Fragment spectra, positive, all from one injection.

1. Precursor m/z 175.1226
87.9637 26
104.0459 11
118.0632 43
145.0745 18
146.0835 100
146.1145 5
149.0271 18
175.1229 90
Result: C11H15N2+; most likely C11H14N2 as [M+H]+. No structure assigned. RT = 15.2 min

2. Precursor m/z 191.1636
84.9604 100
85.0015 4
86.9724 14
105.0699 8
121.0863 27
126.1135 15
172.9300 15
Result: No confident match or formula. RT = 15.4 min

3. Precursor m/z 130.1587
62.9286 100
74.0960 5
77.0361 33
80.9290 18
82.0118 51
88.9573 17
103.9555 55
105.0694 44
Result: Tentative composition C8H20N+. Some main peaks are unassigned, so the spectrum may be mixed. RT = 15.3 min

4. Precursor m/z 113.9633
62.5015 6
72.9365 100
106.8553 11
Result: Reads as inorganic or metal-containing ion. This scan alone may not settle the call. RT = 15.4 min

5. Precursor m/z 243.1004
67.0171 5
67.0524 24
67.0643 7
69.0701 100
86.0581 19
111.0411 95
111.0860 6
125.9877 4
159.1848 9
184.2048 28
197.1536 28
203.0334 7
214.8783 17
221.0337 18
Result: Not annotated. RT = 15.3 min

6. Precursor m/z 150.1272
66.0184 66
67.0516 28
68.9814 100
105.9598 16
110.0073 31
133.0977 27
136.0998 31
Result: Tentative composition C10H16N+. This scan alone may not settle the call. Some main peaks are unassigned, so the spectrum may be mixed. RT = 14.9 min

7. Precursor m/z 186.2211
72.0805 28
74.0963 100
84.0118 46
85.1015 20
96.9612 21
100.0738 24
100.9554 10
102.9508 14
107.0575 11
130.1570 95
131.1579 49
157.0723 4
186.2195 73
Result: No annotation. RT = 15.0 min

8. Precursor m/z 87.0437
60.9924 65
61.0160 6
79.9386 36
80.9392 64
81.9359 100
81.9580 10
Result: The ion is C4H7O2+. This scan alone may not settle the call. Some main peaks are unassigned, so the spectrum may be mixed. RT = 15.2 min

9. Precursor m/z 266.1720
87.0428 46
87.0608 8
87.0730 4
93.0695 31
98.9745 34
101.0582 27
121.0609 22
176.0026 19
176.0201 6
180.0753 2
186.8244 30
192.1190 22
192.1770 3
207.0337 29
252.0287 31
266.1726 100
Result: Tentative composition C13H25NNaO3+. This ion alone may not settle the call. RT = 15.6 min

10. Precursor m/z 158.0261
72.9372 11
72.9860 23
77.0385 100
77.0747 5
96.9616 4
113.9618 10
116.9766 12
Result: Tentative composition C6H8NO2S+. This scan alone may not settle the call. RT = 15.6 min.
Peaks:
  77.0385 C6H5+ (loss of H3NO2S)

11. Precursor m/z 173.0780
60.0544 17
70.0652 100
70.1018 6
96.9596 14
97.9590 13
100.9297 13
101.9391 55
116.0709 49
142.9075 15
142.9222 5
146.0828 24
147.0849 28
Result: Unassigned. RT = 15.1 min

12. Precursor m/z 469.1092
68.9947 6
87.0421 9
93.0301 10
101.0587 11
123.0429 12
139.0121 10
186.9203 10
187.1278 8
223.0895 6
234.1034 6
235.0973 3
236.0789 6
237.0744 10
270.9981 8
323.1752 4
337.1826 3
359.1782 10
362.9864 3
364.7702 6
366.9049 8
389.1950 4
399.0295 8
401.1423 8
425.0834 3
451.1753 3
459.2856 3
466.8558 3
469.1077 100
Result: Tentative composition C22H22NaO10+. This scan alone may not settle the call. RT = 15.5 min

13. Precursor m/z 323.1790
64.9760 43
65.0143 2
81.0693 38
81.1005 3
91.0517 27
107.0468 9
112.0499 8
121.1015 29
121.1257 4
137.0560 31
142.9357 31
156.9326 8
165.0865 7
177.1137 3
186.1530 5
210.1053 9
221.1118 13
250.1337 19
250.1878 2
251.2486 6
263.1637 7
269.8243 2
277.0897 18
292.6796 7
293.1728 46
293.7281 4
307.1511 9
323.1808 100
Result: No confident match or formula. RT = 15.4 min

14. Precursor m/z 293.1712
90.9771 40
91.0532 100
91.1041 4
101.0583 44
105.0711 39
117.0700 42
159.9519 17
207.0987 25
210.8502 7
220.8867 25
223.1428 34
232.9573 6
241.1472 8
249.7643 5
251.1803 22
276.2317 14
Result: Unassigned. RT = 15.1 min

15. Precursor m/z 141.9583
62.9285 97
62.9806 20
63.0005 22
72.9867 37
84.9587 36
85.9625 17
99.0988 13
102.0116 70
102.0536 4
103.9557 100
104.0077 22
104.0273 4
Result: Reads as inorganic or metal-containing ion. This scan alone may not settle the call. RT = 15.0 min

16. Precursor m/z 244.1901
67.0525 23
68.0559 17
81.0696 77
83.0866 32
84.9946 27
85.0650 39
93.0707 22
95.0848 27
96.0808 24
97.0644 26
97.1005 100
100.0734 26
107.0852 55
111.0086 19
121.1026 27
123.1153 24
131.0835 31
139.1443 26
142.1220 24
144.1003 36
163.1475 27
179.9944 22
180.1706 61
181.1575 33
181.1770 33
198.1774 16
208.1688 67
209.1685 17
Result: Tentative composition C13H26NO3+. RT = 15.6 min

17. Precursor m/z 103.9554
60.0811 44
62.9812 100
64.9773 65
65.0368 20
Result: Reads as inorganic or metal-containing ion. This scan alone may not settle the call. RT = 15.5 min

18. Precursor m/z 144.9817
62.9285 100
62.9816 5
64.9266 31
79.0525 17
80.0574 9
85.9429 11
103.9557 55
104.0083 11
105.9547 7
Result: Reads as inorganic or metal-containing ion. RT = 15.3 min

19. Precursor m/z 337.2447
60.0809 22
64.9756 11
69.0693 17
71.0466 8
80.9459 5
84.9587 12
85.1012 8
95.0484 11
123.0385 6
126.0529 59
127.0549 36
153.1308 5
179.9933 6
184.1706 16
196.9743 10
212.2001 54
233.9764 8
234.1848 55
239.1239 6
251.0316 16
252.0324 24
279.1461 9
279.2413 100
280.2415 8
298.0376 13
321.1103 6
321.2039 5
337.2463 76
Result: C17H34N2NaO3+; most likely C17H34N2O3 as [M+Na]+. No structure assigned. This ion alone may not settle the call. RT = 15.6 min.
Peaks:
  337.2463 C17H34N2NaO3+ (precursor)
  234.1848 C15H24NO+
  212.2001 C13H26NO+
  127.0549 C10H7+
  126.0529 C4H9NNaO2+
  95.0484 C6H7O+
  85.1012 C6H13+
  69.0693 C5H9+
  60.0809 C3H10N+

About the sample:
Species: Homo sapiens
Acquired on: 6540 Q-TOF LC/MS
Time: 16 h
Treatment: IL-12/IL-18 plus anti-CD3/CD28
Material: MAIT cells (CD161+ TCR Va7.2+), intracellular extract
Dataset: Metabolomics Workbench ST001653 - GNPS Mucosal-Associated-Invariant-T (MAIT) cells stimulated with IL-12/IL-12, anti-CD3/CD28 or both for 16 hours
